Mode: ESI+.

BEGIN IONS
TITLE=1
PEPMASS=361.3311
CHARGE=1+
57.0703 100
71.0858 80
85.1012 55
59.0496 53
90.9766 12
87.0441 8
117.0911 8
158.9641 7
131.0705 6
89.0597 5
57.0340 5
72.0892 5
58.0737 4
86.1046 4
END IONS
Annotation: Tentatively 1-[1-(1-dodecoxypropan-2-yloxy)propan-2-yloxy]propan-2-ol, CCCCCCCCCCCCOCC(C)OCC(C)OCC(C)O or a related isomer (C21H44O4, [M+H]+). Class: Organooxygen compounds. Estimated probability 0.52. Elutes at 7.0 min.
Peak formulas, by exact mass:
  m/z 131.0705 C6H11O3+
  m/z 117.0911 C6H13O2+
  m/z 87.0441 C4H7O2+
  m/z 85.1012 C6H13+
  m/z 71.0858 C5H11+
  m/z 59.0496 C3H7O+
  m/z 57.0703 C4H9+
  m/z 57.0340 C3H5O+
Ranked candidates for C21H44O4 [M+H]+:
  1-[1-(1-dodecoxypropan-2-yloxy)propan-2-yloxy]propan-2-ol, CCCCCCCCCCCCOCC(C)OCC(C)OCC(C)O (0.52)
  2-[2-(2-dodecoxypropoxy)propoxy]propan-1-ol, CCCCCCCCCCCCOC(C)COC(C)COC(C)CO (0.08)
  other (0.40)

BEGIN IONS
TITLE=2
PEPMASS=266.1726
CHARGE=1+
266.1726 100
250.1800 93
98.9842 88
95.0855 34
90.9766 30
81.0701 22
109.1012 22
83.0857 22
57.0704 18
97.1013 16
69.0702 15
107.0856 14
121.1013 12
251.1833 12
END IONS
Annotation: Composition C13H25NNaO3+; not identified further. Another ion of the same compound would help confirm this. Estimated probability 0.92. Elutes at 6.9 min.
Peak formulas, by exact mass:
  m/z 266.1726 C13H25NNaO3+ precursor
  m/z 109.1012 C8H13+
  m/z 107.0856 C8H11+
  m/z 97.1013 C7H13+
  m/z 95.0855 C7H11+
  m/z 83.0857 C6H11+
  m/z 81.0701 C6H9+
  m/z 69.0702 C5H9+
  m/z 57.0704 C4H9+

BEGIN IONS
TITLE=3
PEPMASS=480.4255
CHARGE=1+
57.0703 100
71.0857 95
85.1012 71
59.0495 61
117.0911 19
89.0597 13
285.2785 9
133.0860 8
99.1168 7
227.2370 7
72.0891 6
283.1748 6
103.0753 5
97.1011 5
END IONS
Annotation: Tentatively CCCCCCCCCCCCCOCC(C)OCC(C)OCC(C)OCCOCCO or a related isomer (C26H54O6, [M+NH4]+). Class: Organooxygen compounds. Estimated probability 0.51. Elutes at 7.2 min.
Peak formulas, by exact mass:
  m/z 227.2370 C15H31O+
  m/z 117.0911 C6H13O2+
  m/z 103.0753 C5H11O2+
  m/z 99.1168 C7H15+
  m/z 97.1011 C7H13+
  m/z 85.1012 C6H13+
  m/z 71.0857 C5H11+
  m/z 59.0495 C3H7O+
  m/z 57.0703 C4H9+
Ranked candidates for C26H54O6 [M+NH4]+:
  CCCCCCCCCCCCCOCC(C)OCC(C)OCC(C)OCCOCCO (0.35)
  CCCCCCCCCCCCCCOCC(C)OCC(C)OCCOCCOCCO (0.05)
  other (0.60)

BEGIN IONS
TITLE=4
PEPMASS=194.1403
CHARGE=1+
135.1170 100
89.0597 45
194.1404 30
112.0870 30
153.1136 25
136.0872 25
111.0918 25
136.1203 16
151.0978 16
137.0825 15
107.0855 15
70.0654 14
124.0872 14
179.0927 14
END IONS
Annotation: Tentative composition C9H16N5+. This scan alone may not settle the call. Estimated probability 0.88. Elutes at 7.1 min.
Peak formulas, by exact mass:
  m/z 194.1404 C9H16N5+ precursor
  m/z 153.1136 C7H13N4+ loss of C2H3N
  m/z 151.0978 C7H11N4+ loss of C2H5N
  m/z 137.0825 C6H9N4+ loss of C3H7N
  m/z 136.0872 C7H10N3+ loss of C2H6N2
  m/z 124.0872 C6H10N3+ loss of C3H6N2
  m/z 112.0870 C5H10N3+ loss of C4H6N2
  m/z 111.0918 C6H11N2+ loss of C3H5N3
  m/z 70.0654 C4H8N+

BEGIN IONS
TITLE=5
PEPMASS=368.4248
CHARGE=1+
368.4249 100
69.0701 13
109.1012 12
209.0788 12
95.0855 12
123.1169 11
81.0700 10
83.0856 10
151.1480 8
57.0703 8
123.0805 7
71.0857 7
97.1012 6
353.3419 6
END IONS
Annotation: Tentative composition C25H54N+. Elutes at 7.2 min.

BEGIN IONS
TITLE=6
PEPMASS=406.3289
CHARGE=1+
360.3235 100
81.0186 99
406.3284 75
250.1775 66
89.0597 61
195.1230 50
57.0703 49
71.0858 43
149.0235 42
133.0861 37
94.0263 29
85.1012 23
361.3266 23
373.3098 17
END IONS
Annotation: Tentative composition C23H45NNaO3+. Estimated probability 0.69. Elutes at 7.1 min.
Peak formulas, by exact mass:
  m/z 406.3284 C23H45NNaO3+ precursor
  m/z 360.3235 C22H43NNaO+ loss of CH2O2
  m/z 250.1775 C13H25NNaO2+
  m/z 94.0263 C3H5NNaO+
  m/z 85.1012 C6H13+
  m/z 71.0858 C5H11+
  m/z 57.0703 C4H9+
Ranked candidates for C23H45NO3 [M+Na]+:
  Serinolamide A, CCCCCCCCCCCCCC=CCCC(=O)N(C)C(CO)COC (0.10)
  N-Stearoyl valine, CCCCCCCCCCCCCCCCCC(=O)NC(C(=O)O)C(C)C (0.04)
  11-(dodecanoylamino)undecanoic acid, CCCCCCCCCCCC(=O)NCCCCCCCCCCC(=O)O (0.04)
  other (0.82)

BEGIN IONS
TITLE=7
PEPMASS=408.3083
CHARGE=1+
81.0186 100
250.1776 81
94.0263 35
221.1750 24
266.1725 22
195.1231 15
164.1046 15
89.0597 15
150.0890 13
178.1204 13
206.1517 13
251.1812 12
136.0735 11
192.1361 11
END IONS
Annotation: Small ions: 89.0597 C4H9O2+. Elutes at 6.9 min.

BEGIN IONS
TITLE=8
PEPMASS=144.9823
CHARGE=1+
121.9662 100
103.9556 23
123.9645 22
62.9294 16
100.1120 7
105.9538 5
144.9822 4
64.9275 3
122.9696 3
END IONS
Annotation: Likely inorganic or metal-containing ion. Estimated probability 0.80. Elutes at 7.3 min.

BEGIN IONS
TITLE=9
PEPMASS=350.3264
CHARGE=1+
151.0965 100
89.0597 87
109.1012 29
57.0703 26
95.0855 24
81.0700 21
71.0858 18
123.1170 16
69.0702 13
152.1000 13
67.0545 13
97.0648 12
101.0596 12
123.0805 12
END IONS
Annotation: Tentatively 2-[2-(2-tridecoxyethoxy)ethoxy]ethanol, CCCCCCCCCCCCCOCCOCCOCCO or a related isomer (C19H40O4, [M+NH4]+). Estimated probability 0.51. Elutes at 7.1 min.
Peak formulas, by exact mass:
  m/z 151.0965 C6H15O4+
  m/z 109.1012 C8H13+
  m/z 101.0596 C5H9O2+
  m/z 97.0648 C6H9O+
  m/z 95.0855 C7H11+
  m/z 81.0700 C6H9+
  m/z 71.0858 C5H11+
  m/z 69.0702 C5H9+
  m/z 67.0545 C5H7+
  m/z 57.0703 C4H9+
Ranked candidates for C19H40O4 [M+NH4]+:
  2-[2-(2-tridecoxyethoxy)ethoxy]ethanol, CCCCCCCCCCCCCOCCOCCOCCO (0.38)
  2-[2-(2-tridecan-2-yloxyethoxy)ethoxy]ethanol, CCCCCCCCCCCC(C)OCCOCCOCCO (0.05)
  2-[2-[2-(11-methyldodecoxy)ethoxy]ethoxy]ethanol, CC(C)CCCCCCCCCCOCCOCCOCCO (0.04)
  other (0.53)

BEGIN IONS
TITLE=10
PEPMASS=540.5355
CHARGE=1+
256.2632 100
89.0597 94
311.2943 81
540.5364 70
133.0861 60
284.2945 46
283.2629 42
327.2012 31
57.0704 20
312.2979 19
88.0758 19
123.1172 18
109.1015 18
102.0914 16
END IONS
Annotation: Tentative composition C34H70NO3+. Estimated probability 0.82. Elutes at 7.2 min.
Peak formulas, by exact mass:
  m/z 540.5364 C34H70NO3+ precursor
  m/z 311.2943 C20H39O2+
  m/z 284.2945 C18H38NO+
  m/z 283.2629 C18H35O2+
  m/z 256.2632 C16H34NO+
  m/z 109.1015 C8H13+
  m/z 57.0704 C4H9+

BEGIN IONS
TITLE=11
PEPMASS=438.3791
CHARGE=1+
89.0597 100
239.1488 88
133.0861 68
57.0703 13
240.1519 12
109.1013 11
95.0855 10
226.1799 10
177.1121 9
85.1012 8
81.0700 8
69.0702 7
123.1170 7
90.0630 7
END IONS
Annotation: Ion C23H52NO6+, likely [M+NH4]+ of C23H48O6; structure open. Class: Organooxygen compounds. Estimated probability 0.86. Elutes at 7.0 min.
Peak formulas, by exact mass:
  m/z 239.1488 C10H23O6+
  m/z 226.1799 C13H24NO2+
  m/z 109.1013 C8H13+
  m/z 95.0855 C7H11+
  m/z 85.1012 C6H13+
  m/z 81.0700 C6H9+
  m/z 69.0702 C5H9+
  m/z 57.0703 C4H9+
Ranked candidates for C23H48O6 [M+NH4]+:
  2-[2-[2-[2-(2-tridecoxyethoxy)ethoxy]ethoxy]ethoxy]ethanol, CCCCCCCCCCCCCOCCOCCOCCOCCOCCO (0.13)
  CCCCCCCCCCCC(C)OCCOCCOCCOCCOCCO (in silico) (0.08)
  CCCCCCCC(CCCCC)OCCOCCOCCOCCOCCO (0.03)
  other (0.76)

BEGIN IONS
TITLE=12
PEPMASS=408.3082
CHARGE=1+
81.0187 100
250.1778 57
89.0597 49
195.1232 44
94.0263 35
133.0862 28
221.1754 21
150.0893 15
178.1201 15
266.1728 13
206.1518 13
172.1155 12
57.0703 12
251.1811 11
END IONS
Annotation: Tentative composition C22H43NNaO4+. Estimated probability 0.67. Elutes at 7.3 min.
Peak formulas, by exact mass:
  m/z 266.1728 C13H25NNaO3+
  m/z 250.1778 C13H25NNaO2+
  m/z 221.1754 C11H25O4+
  m/z 206.1518 C11H21NNaO+
  m/z 178.1201 C9H17NNaO+
  m/z 150.0893 C7H13NNaO+
  m/z 94.0263 C3H5NNaO+
  m/z 81.0187 CH5O4+
  m/z 57.0703 C4H9+

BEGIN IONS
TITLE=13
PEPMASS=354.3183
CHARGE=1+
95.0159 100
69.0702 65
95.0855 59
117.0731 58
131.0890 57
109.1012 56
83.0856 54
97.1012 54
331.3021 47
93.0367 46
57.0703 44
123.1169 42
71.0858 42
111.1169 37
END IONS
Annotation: Small ions: 111.1169 C8H15+, 109.1012 C8H13+, 97.1012 C7H13+, 95.0855 C7H11+, 83.0856 C6H11+, 71.0858 C5H11+, 69.0702 C5H9+, 57.0703 C4H9+. Elutes at 7.1 min.

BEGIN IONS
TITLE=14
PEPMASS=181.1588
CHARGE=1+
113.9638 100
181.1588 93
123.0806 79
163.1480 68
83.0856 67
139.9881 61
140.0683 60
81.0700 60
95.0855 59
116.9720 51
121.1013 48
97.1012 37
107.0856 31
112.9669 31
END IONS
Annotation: Tentative composition C12H21O+. Estimated probability 0.89. Elutes at 7.0 min.
Peak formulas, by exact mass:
  m/z 181.1588 C12H21O+ precursor
  m/z 163.1480 C12H19+ loss of H2O
  m/z 107.0856 C8H11+ loss of C4H10O
  m/z 97.1012 C7H13+ loss of C5H8O
  m/z 95.0855 C7H11+ loss of C5H10O
  m/z 83.0856 C6H11+ loss of C6H10O
  m/z 81.0700 C6H9+

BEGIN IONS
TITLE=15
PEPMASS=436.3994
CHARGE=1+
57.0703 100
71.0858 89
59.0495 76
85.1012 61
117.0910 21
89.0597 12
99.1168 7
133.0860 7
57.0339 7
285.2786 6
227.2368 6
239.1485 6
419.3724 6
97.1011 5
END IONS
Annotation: Tentatively CCCCCCCCCCCCOCC(C)OCC(C)OCC(C)OCC(C)O or a related isomer (C24H50O5, [M+NH4]+). Class: Organooxygen compounds. Estimated probability 0.57. Elutes at 7.2 min.
Peak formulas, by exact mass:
  m/z 419.3724 C24H51O5+ loss of NH3
  m/z 227.2368 C15H31O+
  m/z 117.0910 C6H13O2+
  m/z 99.1168 C7H15+
  m/z 97.1011 C7H13+
  m/z 85.1012 C6H13+
  m/z 71.0858 C5H11+
  m/z 59.0495 C3H7O+
  m/z 57.0703 C4H9+
  m/z 57.0339 C3H5O+
Ranked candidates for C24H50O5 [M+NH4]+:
  CCCCCCCCCCCCOCC(C)OCC(C)OCC(C)OCC(C)O (0.57)
  2-[2-[2-(2-dodecoxypropoxy)propoxy]propoxy]propan-1-ol, CCCCCCCCCCCCOC(C)COC(C)COC(C)COC(C)CO (0.21)
  other (0.22)

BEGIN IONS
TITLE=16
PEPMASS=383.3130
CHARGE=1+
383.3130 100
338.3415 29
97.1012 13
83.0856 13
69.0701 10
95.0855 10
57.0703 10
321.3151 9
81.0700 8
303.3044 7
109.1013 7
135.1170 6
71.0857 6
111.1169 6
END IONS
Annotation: Ion C21H44NaO4+, likely [M+Na]+ of C21H44O4; structure open. Class: Organooxygen compounds. Another ion of the same compound would help confirm this. Estimated probability 0.91. Elutes at 7.1 min.
Peak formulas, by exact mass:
  m/z 383.3130 C21H44NaO4+ precursor
  m/z 135.1170 C10H15+
  m/z 111.1169 C8H15+
  m/z 109.1013 C8H13+
  m/z 97.1012 C7H13+
  m/z 95.0855 C7H11+
  m/z 83.0856 C6H11+
  m/z 81.0700 C6H9+
  m/z 71.0857 C5H11+
  m/z 69.0701 C5H9+
  m/z 57.0703 C4H9+

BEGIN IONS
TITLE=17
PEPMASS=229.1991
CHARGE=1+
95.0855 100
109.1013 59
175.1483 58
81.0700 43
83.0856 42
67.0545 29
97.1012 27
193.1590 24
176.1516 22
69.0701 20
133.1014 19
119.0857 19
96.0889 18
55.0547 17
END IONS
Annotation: Composition C13H26NO2+; not identified further. The selected precursor is its M+1 isotope peak. Estimated probability 0.98. Elutes at 6.9 min.

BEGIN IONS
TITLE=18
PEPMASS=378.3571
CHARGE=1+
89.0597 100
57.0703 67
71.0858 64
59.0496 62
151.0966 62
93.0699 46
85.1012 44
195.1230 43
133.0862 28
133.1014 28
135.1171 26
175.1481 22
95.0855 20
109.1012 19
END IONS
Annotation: Ion C21H48NO4+, likely [M+NH4]+ of C21H44O4; structure open. This scan alone may not settle the call. Estimated probability 0.85. Elutes at 7.0 min.
Peak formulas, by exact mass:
  m/z 175.1481 C13H19+
  m/z 151.0966 C6H15O4+
  m/z 135.1171 C10H15+
  m/z 133.1014 C10H13+
  m/z 109.1012 C8H13+
  m/z 95.0855 C7H11+
  m/z 93.0699 C7H9+
  m/z 85.1012 C6H13+
  m/z 71.0858 C5H11+
  m/z 59.0496 C3H7O+
  m/z 57.0703 C4H9+
Ranked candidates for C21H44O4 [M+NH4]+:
  2-[2-(2-pentadecoxyethoxy)ethoxy]ethanol, CCCCCCCCCCCCCCCOCCOCCOCCO (0.23)
  other (0.77)

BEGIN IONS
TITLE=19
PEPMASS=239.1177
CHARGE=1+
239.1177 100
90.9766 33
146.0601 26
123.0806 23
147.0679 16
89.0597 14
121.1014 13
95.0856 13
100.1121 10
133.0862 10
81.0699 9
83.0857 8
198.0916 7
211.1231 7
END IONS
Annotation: Tentative composition C15H15N2O+. This scan alone may not settle the call. Elutes at 7.2 min.

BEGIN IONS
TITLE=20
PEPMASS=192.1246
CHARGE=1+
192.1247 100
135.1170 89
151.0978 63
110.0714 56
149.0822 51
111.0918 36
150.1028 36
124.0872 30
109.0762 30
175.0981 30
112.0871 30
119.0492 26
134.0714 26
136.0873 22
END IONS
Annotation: Tentative composition C9H14N5+. Estimated probability 0.88. Elutes at 7.2 min.
Peak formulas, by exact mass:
  m/z 192.1247 C9H14N5+ precursor
  m/z 175.0981 C9H11N4+ loss of NH3
  m/z 151.0978 C7H11N4+ loss of C2H3N
  m/z 150.1028 C8H12N3+ loss of CH2N2
  m/z 149.0822 C7H9N4+ loss of C2H5N
  m/z 136.0873 C7H10N3+ loss of C2H4N2
  m/z 134.0714 C7H8N3+ loss of C2H6N2
  m/z 124.0872 C6H10N3+ loss of C3H4N2
  m/z 112.0871 C5H10N3+ loss of C4H4N2
  m/z 111.0918 C6H11N2+ loss of C3H3N3
  m/z 110.0714 C5H8N3+ loss of C4H6N2
  m/z 109.0762 C6H9N2+ loss of C3H5N3

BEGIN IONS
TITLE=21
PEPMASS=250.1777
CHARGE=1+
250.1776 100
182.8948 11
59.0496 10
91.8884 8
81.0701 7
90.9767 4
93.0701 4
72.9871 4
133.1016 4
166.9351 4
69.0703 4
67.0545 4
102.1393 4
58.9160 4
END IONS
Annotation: Composition C13H25NNaO2+; not identified further. Another ion of the same compound would help confirm this. Elutes at 7.1 min.

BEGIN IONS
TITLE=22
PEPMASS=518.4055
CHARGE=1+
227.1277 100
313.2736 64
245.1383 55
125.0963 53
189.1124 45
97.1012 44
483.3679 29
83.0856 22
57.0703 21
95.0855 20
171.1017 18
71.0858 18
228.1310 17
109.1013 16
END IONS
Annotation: Tentative composition C28H56NO7+. Elutes at 7.1 min.
Peak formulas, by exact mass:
  m/z 483.3679 C28H51O6+ loss of H2O + NH3
  m/z 313.2736 C19H37O3+
  m/z 245.1383 C12H21O5+
  m/z 227.1277 C12H19O4+
  m/z 189.1124 C9H17O4+
  m/z 171.1017 C9H15O3+
  m/z 125.0963 C8H13O+
  m/z 109.1013 C8H13+
  m/z 97.1012 C7H13+
  m/z 95.0855 C7H11+
  m/z 83.0856 C6H11+
  m/z 71.0858 C5H11+
  m/z 57.0703 C4H9+

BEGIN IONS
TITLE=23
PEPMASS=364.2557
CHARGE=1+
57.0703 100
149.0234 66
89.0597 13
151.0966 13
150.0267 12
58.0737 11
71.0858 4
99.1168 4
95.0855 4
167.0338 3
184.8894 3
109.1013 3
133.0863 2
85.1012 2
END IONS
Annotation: Small ions: 151.0966 C6H15O4+, 89.0597 C4H9O2+, 57.0703 C4H9+. Elutes at 7.1 min.

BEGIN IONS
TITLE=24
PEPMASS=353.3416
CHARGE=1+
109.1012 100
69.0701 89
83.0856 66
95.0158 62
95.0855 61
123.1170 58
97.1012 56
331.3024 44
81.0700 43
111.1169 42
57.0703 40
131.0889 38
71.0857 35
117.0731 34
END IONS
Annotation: Ion C23H45O2+, likely [M+H]+ of C23H44O2; structure open. Estimated probability 0.85. Elutes at 7.0 min.
Peak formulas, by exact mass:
  m/z 111.1169 C8H15+
  m/z 109.1012 C8H13+
  m/z 97.1012 C7H13+
  m/z 95.0855 C7H11+
  m/z 83.0856 C6H11+
  m/z 81.0700 C6H9+
  m/z 71.0857 C5H11+
  m/z 69.0701 C5H9+
  m/z 57.0703 C4H9+

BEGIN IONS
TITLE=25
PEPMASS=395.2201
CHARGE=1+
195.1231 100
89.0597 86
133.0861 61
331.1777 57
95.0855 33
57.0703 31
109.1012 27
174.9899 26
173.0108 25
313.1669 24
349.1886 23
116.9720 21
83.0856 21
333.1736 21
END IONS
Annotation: Small ions: 133.0861 C6H13O3+, 109.1012 C8H13+, 95.0855 C7H11+, 89.0597 C4H9O2+, 83.0856 C6H11+, 57.0703 C4H9+. Elutes at 7.0 min.

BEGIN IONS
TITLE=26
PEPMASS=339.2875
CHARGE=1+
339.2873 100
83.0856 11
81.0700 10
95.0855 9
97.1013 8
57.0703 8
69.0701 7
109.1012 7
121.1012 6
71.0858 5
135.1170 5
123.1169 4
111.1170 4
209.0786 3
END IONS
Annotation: Small ions: 135.1170 C10H15+, 111.1170 C8H15+, 109.1012 C8H13+, 97.1013 C7H13+, 95.0855 C7H11+, 83.0856 C6H11+, 81.0700 C6H9+, 71.0858 C5H11+, 69.0701 C5H9+, 57.0703 C4H9+. Elutes at 7.1 min.

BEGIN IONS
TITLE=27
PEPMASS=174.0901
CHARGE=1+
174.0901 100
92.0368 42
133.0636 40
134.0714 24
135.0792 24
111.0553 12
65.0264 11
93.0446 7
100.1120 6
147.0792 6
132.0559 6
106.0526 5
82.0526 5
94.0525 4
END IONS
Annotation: Precursor loses HCN to 147.0792. Small ions: 134.0714 C7H8N3+, 132.0559 C7H6N3+, 100.1120 C6H14N+. Elutes at 7.2 min.

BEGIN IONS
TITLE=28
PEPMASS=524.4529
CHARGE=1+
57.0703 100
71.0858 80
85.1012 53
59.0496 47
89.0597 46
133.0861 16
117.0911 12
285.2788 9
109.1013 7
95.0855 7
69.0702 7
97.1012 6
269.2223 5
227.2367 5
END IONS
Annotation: Small ions: 133.0861 C6H13O3+, 117.0911 C6H13O2+, 109.1013 C8H13+, 97.1012 C7H13+, 95.0855 C7H11+, 89.0597 C4H9O2+, 85.1012 C6H13+, 71.0858 C5H11+, 69.0702 C5H9+, 59.0496 C3H7O+, 57.0703 C4H9+. Elutes at 7.2 min.

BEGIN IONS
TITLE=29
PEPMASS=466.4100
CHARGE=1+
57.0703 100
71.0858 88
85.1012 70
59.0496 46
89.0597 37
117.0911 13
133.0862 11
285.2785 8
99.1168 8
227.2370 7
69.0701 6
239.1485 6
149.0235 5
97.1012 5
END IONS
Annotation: Tentatively CCCCCCCCCCCCCCCOCCOCCOCCOCCOCCO or a related isomer (C25H52O6, [M+NH4]+). Class: Organooxygen compounds. Estimated probability 0.51. Elutes at 6.9 min.
Peak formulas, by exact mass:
  m/z 239.1485 C10H23O6+
  m/z 227.2370 C15H31O+
  m/z 117.0911 C6H13O2+
  m/z 99.1168 C7H15+
  m/z 97.1012 C7H13+
  m/z 85.1012 C6H13+
  m/z 71.0858 C5H11+
  m/z 69.0701 C5H9+
  m/z 59.0496 C3H7O+
  m/z 57.0703 C4H9+
Ranked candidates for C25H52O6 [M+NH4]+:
  CCCCCCCCCCCCCCCOCCOCCOCCOCCOCCO (0.13)
  CCCCCCCCCCCCCOCC(C)OCC(C)OCCOCCOCCO (0.05)
  other (0.82)

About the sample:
Acquired on: Q Exactive
This injection: run type: blank
Title: Schizophrenia and aging study
